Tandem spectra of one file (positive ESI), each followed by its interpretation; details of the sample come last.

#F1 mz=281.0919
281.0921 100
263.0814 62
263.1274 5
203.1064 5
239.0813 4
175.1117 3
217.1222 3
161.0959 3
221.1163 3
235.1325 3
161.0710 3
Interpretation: Likely formula C16H12N2O3 ([M+H]+, ion C16H13N2O3+). Estimated probability 0.79. RT 5.8 min.
Fragment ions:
  161.0710: C9H9N2O+ (C7H4O2 lost)
  239.0813: C14H11N2O2+ (C2H2O lost)
  263.0814: C16H11N2O2+ (H2O lost)
  281.0921: C16H13N2O3+ precursor

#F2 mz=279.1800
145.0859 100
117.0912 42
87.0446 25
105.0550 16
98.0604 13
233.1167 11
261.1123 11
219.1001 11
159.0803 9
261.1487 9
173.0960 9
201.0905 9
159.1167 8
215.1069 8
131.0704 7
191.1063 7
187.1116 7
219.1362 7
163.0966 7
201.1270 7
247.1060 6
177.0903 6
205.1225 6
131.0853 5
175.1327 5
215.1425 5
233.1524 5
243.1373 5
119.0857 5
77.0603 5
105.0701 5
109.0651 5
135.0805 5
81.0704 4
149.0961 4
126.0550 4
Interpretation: Likely formula C13H26O6 ([M+H]+, ion C13H27O6+). Estimated probability 0.84. RT 5.8 min.
Fragment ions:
  77.0603: C3H9O2+
  81.0704: C6H9+ (C7H18O6 lost)
  87.0446: C4H7O2+ (C9H20O4 lost)
  105.0550: C4H9O3+ (C9H18O3 lost)
  105.0701: C8H9+ (C5H18O6 lost)
  109.0651: C7H9O+ (C6H18O5 lost)
  117.0912: C6H13O2+ (C7H14O4 lost)
  119.0857: C9H11+ (C4H16O6 lost)
  131.0704: C6H11O3+ (C7H16O3 lost)
  131.0853: C10H11+ (C3H16O6 lost)
  135.0805: C9H11O+ (C4H16O5 lost)
  145.0859: C7H13O3+ (C6H14O3 lost)
  149.0961: C10H13O+ (C3H14O5 lost)
  159.1167: C12H15+ (CH12O6 lost)
  163.0966: C7H15O4+ (C6H12O2 lost)
  175.1327: C9H19O3+ (C4H8O3 lost)
  177.0903: C11H13O2+ (C2H14O4 lost)
  191.1063: C12H15O2+ (CH12O4 lost)

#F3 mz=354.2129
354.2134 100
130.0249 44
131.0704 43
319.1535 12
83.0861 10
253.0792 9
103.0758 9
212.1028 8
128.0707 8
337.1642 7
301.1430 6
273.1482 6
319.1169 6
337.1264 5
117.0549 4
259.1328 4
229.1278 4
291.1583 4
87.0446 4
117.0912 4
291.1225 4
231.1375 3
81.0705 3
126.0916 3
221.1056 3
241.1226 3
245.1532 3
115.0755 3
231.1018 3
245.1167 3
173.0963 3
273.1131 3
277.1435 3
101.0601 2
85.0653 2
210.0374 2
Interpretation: Tentative composition C15H32NO8+. This scan alone may not settle the call. RT 5.8 min.

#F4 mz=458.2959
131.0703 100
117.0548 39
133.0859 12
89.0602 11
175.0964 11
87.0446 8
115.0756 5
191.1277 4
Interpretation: Likely formula C20H40O10 ([M+NH4]+, ion C20H44NO10+). Estimated probability 0.82. RT 5.8 min.
Fragment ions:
  87.0446: C4H7O2+
  89.0602: C4H9O2+
  115.0756: C6H11O2+
  117.0548: C5H9O3+
  131.0703: C6H11O3+
  133.0859: C6H13O3+
  175.0964: C8H15O4+
  191.1277: C9H19O4+

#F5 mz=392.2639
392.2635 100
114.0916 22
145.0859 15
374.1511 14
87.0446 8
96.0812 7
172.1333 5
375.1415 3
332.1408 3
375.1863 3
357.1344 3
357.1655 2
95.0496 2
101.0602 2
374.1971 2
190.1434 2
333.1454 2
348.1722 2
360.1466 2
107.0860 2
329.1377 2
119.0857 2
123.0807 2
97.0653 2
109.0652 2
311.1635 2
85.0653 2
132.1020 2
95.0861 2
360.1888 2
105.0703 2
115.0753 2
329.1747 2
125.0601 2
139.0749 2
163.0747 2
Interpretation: Small ions: 172.1333 C9H18NO2+, 145.0859 C7H13O3+, 132.1020 C6H14NO2+, 125.0601 C7H9O2+, 123.0807 C8H11O+, 119.0857 C9H11+, 115.0753 C6H11O2+, 114.0916 C6H12NO+, 109.0652 C7H9O+, 105.0703 C8H9+, 97.0653 C6H9O+, 96.0812 C6H10N+, 95.0496 C6H7O+, 85.0653 C5H9O+. No confident formula. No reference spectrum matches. RT 5.9 min.

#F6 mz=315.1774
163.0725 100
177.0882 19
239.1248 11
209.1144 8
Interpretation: Ranked ion formulas (unconfirmed): C14H28NaO6+ (72% of fragment height). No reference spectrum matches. RT 5.9 min.

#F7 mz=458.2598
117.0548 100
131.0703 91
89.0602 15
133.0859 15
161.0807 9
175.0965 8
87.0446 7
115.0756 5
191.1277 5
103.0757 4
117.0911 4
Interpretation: Tentatively COC(=O)CCOCCOCCOCCOCCOCCOCCOCC(=O)OC or a related isomer (C19H36O11, [M+NH4]+). Class: Carboxylic acids and derivatives. Estimated probability 0.51. RT 5.9 min.
Fragment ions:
  87.0446: C4H7O2+
  89.0602: C4H9O2+
  103.0757: C5H11O2+
  115.0756: C6H11O2+
  117.0548: C5H9O3+
  117.0911: C6H13O2+
  131.0703: C6H11O3+
  133.0859: C6H13O3+
  161.0807: C7H13O4+
  175.0965: C8H15O4+
  191.1277: C9H19O4+
Chance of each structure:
  11% NOCCOCCOCCOCCOCCOCCOCCOCCOCCC(=O)O as [M+H]+
  4% COC(=O)CCOCCOCCOCCOCCOCCOCCOCC(=O)OC as [M+NH4]+
  85% not listed

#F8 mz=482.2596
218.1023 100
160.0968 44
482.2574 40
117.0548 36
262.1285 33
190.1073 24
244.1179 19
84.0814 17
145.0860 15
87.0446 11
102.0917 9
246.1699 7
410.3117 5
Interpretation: Ranked ion formulas (unconfirmed): C21H40NO11+ (82% of fragment height). If C21H40NO11+: peaks explained: 262.1285 C11H20NO6+, 246.1699 C12H24NO4+, 244.1179 C11H18NO5+, 218.1023 C9H16NO5+, 190.1073 C8H16NO4+, 160.0968 C7H14NO3+, 145.0860 C7H13O3+, 117.0548 C5H9O3+, 87.0446 C4H7O2+. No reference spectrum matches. RT 5.9 min.

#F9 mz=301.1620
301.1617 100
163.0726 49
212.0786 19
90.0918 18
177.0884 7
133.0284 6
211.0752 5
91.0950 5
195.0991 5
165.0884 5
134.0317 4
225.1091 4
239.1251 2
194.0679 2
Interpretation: Likely formula C11H20N6O4 ([M+H]+, ion C11H21N6O4+). This scan alone may not settle the call. Estimated probability 0.79. RT 5.9 min.
Fragment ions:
  90.0918: C4H12NO+
  163.0726: C6H7N6+ (C5H14O4 lost)
  165.0884: C6H9N6+ (C5H12O4 lost)
  195.0991: C7H11N6O+ (C4H10O3 lost)
  212.0786: C7H10N5O3+ (C4H11NO lost)
  225.1091: C8H13N6O2+ (C3H8O2 lost)
  239.1251: C9H15N6O2+ (C2H6O2 lost)
  301.1617: C11H21N6O4+ precursor
Chance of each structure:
  13% COCNc1nc(N(CO)COC)nc(N(CO)COC)n1 as [M+H-H2O]+
  5% COCNc1nc(NC(C)=O)nc(N(COC)COC)n1 as [M+H]+
  5% COCN(CO)c1nc(NCO)nc(N(COC)COC)n1 as [M+H-H2O]+
  3% COCNc1nc(N(C)COC)nc(N(C=O)COC)n1 as [M+H]+
  74% not listed

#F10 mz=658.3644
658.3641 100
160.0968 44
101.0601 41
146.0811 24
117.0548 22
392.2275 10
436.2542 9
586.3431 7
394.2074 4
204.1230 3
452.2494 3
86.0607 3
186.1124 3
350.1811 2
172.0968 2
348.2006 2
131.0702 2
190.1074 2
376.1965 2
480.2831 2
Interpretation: Ranked ion formulas (unconfirmed): C29H56NO15+ (91% of fragment height). If C29H56NO15+: assigned ions: 586.3431 C26H52NO13+, 452.2494 C20H38NO10+, 436.2542 C20H38NO9+, 394.2074 C17H32NO9+, 392.2275 C18H34NO8+, 376.1965 C17H30NO8+, 350.1811 C15H28NO8+, 204.1230 C9H18NO4+, 190.1074 C8H16NO4+, 186.1124 C9H16NO3+, 172.0968 C8H14NO3+, 160.0968 C7H14NO3+, 131.0702 C6H11O3+, 117.0548 C5H9O3+, 101.0601 C5H9O2+. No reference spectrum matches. RT 5.9 min.

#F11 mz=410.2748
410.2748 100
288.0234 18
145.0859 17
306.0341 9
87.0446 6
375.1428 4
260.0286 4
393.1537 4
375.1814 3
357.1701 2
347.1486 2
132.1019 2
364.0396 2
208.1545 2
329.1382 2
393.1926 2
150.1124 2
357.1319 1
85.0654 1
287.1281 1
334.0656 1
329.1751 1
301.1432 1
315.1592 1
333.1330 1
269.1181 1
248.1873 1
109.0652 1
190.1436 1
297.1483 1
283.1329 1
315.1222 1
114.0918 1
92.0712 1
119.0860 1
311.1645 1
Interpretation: Tentative composition C19H40NO8+. This ion alone may not settle the call. RT 6.0 min.

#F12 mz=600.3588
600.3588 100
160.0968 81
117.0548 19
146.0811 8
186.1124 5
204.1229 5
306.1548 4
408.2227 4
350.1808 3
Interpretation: Ranked ion formulas (unconfirmed): C27H54NO13+ (87% of fragment height). If C27H54NO13+: fragments: 408.2227 C18H34NO9+, 350.1808 C15H28NO8+, 306.1548 C13H24NO7+, 204.1229 C9H18NO4+, 186.1124 C9H16NO3+, 160.0968 C7H14NO3+, 146.0811 C6H12NO3+, 117.0548 C5H9O3+. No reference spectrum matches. RT 6.0 min.

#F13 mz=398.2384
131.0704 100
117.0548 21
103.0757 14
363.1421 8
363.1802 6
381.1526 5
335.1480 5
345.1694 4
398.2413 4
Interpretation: Tentative composition C17H36NO9+. Estimated probability 0.65. RT 6.1 min.
Fragment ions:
  103.0757: C5H11O2+
  117.0548: C5H9O3+
  131.0704: C6H11O3+
  398.2413: C17H36NO9+ precursor

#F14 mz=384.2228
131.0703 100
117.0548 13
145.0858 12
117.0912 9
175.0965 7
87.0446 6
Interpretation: Likely formula C16H30O9 ([M+NH4]+, ion C16H34NO9+). Estimated probability 0.74. RT 6.2 min.
Fragment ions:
  87.0446: C4H7O2+
  117.0548: C5H9O3+
  117.0912: C6H13O2+
  131.0703: C6H11O3+
  145.0858: C7H13O3+
  175.0965: C8H15O4+
Chance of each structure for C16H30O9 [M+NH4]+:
  9% CCOC(=O)COCCOCCOCCOCCOCC(=O)OCC
  4% COC(=O)CCOCCOCCOCCOCCOCCC(=O)OC
  87% not listed

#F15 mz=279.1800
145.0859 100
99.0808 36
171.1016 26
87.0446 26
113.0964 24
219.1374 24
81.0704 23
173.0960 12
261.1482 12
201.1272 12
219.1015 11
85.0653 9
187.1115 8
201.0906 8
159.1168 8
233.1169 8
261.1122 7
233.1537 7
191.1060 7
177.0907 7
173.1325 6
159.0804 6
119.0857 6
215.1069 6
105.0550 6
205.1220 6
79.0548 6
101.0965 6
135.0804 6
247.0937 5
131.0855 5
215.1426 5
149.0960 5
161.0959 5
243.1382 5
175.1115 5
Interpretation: Likely formula C13H26O6 ([M+H]+, ion C13H27O6+). Estimated probability 0.84. RT 6.2 min.
Fragment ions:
  79.0548: C6H7+
  81.0704: C6H9+ (C7H18O6 lost)
  85.0653: C5H9O+ (C8H18O5 lost)
  87.0446: C4H7O2+ (C9H20O4 lost)
  99.0808: C6H11O+ (C7H16O5 lost)
  101.0965: C6H13O+ (C7H14O5 lost)
  105.0550: C4H9O3+ (C9H18O3 lost)
  113.0964: C7H13O+ (C6H14O5 lost)
  119.0857: C9H11+ (C4H16O6 lost)
  131.0855: C10H11+ (C3H16O6 lost)
  135.0804: C9H11O+ (C4H16O5 lost)
  145.0859: C7H13O3+ (C6H14O3 lost)
  149.0960: C10H13O+ (C3H14O5 lost)
  159.1168: C12H15+ (CH12O6 lost)
  161.0959: C11H13O+ (C2H14O5 lost)
  175.1115: C12H15O+ (CH12O5 lost)
  177.0907: C11H13O2+ (C2H14O4 lost)
  191.1060: C12H15O2+ (CH12O4 lost)

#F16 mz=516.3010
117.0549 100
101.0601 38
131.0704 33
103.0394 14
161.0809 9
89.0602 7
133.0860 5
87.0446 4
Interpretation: Likely formula C22H42O12 ([M+NH4]+, ion C22H46NO12+). Class: Carboxylic acids and derivatives. Estimated probability 0.81. RT 6.3 min.
Fragment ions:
  87.0446: C4H7O2+
  89.0602: C4H9O2+
  101.0601: C5H9O2+
  103.0394: C4H7O3+
  117.0549: C5H9O3+
  131.0704: C6H11O3+
  133.0860: C6H13O3+
  161.0809: C7H13O4+

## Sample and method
Source given for the study: environmental samples
Mass spectrometer: Q Exactive
Preparation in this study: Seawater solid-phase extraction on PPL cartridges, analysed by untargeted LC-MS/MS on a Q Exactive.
Extract: PPL solid-phase extraction
Material: coastal sea water DOM
Data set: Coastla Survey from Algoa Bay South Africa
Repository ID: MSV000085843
